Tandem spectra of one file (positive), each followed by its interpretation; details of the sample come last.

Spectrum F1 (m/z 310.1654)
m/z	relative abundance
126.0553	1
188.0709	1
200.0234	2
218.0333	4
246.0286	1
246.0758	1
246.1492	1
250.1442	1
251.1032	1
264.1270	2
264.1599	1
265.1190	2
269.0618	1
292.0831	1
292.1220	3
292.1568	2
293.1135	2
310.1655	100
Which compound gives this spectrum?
Ion formula C16H24NO5+; adduct and structure open. Another ion of the same compound would help confirm this. It comes off at 91 s.

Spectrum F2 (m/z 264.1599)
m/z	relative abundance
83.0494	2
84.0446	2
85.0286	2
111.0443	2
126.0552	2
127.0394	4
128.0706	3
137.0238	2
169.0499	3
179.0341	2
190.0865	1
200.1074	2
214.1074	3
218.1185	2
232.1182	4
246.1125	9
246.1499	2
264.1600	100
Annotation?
Ion formula probably C15H22NO3+. A better scan would help confirm this. (p = 0.87). It comes off at 95 s.

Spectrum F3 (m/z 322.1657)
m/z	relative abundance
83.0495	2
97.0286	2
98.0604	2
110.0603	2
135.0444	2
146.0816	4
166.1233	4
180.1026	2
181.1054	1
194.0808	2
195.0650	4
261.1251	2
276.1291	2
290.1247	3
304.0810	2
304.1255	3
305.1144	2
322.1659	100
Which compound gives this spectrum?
Ion formula probably C17H24NO5+. A better scan would help confirm this. (p = 0.89). It comes off at 96 s.

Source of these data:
Source given for the study: environmental samples
Acquired on: Q Exactive
Sample: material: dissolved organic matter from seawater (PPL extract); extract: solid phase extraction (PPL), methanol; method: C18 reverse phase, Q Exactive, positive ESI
Data set: Lab ETNP 2017 and 2018
